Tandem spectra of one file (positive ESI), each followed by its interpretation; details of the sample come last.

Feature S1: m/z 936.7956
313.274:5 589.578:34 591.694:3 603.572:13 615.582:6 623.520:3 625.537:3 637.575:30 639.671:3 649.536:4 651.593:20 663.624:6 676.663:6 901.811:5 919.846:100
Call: Tentative composition C60H106NO6+. Much of the strong signal is not assigned to this ion. RT = 66.9 min

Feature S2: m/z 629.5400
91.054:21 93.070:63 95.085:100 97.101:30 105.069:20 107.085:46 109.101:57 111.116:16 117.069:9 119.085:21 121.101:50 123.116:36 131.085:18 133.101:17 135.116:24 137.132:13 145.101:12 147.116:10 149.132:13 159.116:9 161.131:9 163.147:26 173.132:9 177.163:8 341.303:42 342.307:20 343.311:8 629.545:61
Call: Low-mass fragments fit 173.132 C13H17+, 163.147 C12H19+, 159.116 C12H15+, 149.132 C11H17+, 147.116 C11H15+, 145.101 C11H13+, 137.132 C10H17+, 135.116 C10H15+, 133.101 C10H13+, 131.085 C10H11+, 123.116 C9H15+, 121.101 C9H13+, 119.085 C9H11+, 117.069 C9H9+, 111.116 C8H15+, 109.101 C8H13+, 107.085 C8H11+, 105.069 C8H9+, 97.101 C7H13+, 95.085 C7H11+, 93.070 C7H9+, 91.054 C7H7+. Often a marker: 91.054 (benzyl or tropylium); isomers are possible. No confident formula. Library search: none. RT = 67.2 min

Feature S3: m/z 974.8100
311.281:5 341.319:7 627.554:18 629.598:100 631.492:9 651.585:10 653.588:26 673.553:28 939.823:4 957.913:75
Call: Tentative composition C63H108NO6+. Likely class: Glycerolipids. RT = 67.6 min.
Peak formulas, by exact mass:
- 673.553 C46H73O3+
- 653.588 C47H75N+•
- 651.585 C48H75+
- 631.492 C39H67O6+
- 629.598 C46H77+
- 627.554 C38H75O6+
- 341.319 C25H41+

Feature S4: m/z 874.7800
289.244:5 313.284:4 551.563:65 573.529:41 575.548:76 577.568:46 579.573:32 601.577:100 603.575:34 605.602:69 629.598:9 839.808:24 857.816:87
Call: Ion formula C55H104NO6+; adduct and structure open. This scan alone may not settle the call. RT = 68.6 min

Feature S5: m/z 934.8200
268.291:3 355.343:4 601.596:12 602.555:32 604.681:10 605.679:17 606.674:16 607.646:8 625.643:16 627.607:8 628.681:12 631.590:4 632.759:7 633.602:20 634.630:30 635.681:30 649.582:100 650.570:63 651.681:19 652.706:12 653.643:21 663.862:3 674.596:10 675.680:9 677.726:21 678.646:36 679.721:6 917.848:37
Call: Tentative composition C61H108NO5+. Another ion of the same compound would help confirm this. RT = 69.9 min

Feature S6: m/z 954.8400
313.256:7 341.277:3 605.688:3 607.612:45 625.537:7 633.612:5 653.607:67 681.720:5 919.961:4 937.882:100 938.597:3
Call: Tentative composition C61H112NO6+. This scan alone may not settle the call. RT = 70.6 min.
Peak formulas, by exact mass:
- 653.607 C41H81O5+
- 625.537 C38H73O6+
- 607.612 C44H79+

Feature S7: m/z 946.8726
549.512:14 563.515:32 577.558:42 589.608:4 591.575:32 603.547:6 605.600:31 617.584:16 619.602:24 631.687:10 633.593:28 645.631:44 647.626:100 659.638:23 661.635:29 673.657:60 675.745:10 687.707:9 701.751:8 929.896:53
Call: Tentative composition C60H116NO6+. RT = 72.0 min

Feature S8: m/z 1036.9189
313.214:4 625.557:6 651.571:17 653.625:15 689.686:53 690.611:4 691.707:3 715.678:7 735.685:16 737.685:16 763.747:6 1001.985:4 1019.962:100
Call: Tentative composition C67H122NO6+. This scan alone may not settle the call. RT = 72.3 min

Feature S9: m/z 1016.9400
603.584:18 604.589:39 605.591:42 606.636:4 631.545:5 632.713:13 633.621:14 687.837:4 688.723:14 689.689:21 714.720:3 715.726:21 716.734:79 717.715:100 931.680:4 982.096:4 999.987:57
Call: Tentative composition C65H124NO6+. The selected precursor is its M+2 isotope peak. RT = 73.4 min

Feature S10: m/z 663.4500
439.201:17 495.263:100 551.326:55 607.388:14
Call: Likely Tris(2,4-di-tert-butylphenyl)phosphate, CC(C)(C)c1ccc(OP(=O)(Oc2ccc(C(C)(C)C)cc2C(C)(C)C)Oc2ccc(C(C)(C)C)cc2C(C)(C)C)c(C(C)(C)C)c1 or a close isomer (C42H63O4P, [M+H]+). Likely class: Organic phosphoric acids and derivatives. RT = 74.9 min.
Structure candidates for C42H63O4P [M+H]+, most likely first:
- Tris(2,4-di-tert-butylphenyl)phosphate, CC(C)(C)c1ccc(OP(=O)(Oc2ccc(C(C)(C)C)cc2C(C)(C)C)Oc2ccc(C(C)(C)C)cc2C(C)(C)C)c(C(C)(C)C)c1 43%
- tris(3,5-ditert-butylphenyl) phosphate, CC(C)(C)c1cc(OP(=O)(Oc2cc(C(C)(C)C)cc(C(C)(C)C)c2)Oc2cc(C(C)(C)C)cc(C(C)(C)C)c2)cc(C(C)(C)C)c1 4%
- none of these 53%
Peak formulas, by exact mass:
- 607.388 C38H56O4P+ loss of C4H8
- 551.326 C34H48O4P+
- 495.263 C30H40O4P+
- 439.201 C26H32O4P+

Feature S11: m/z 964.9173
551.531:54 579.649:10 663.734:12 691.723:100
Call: Tentative composition C61H122NO6+. This scan alone may not settle the call. RT = 76.4 min

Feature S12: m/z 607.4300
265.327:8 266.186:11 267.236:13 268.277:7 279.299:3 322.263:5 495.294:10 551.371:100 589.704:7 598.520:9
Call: Tentative composition C32H64O8P+. RT = 82.1 min

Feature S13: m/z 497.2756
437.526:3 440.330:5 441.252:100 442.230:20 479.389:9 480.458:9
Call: Ion C28H43NaO4P+, likely [M+Na]+ of C28H43O4P; structure open. Likely class: Organic phosphoric acids and derivatives. Another ion of the same compound would help confirm this. RT = 86.2 min

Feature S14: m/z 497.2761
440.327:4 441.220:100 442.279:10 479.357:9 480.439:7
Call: Ion formula C28H43NaO4P+; adduct and structure open. Another ion of the same compound would help confirm this. RT = 87.3 min

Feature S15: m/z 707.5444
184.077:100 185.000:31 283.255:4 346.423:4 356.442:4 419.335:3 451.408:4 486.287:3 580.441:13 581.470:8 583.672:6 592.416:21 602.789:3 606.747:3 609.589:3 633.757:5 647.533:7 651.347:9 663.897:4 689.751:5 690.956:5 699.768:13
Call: Tentative composition C41H76N2O5P+. RT = 89.6 min

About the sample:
Species: Homo sapiens
Instrument: LTQ Orbitrap Velos
Preparation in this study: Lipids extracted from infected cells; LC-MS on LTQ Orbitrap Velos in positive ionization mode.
Sample metadata: method: lipidomics, positive ionization, LTQ Orbitrap Velos; time: 48 h post-infection; dose: MOI 5; treatment: mock infection; material: cells; strain: 2B4
Project: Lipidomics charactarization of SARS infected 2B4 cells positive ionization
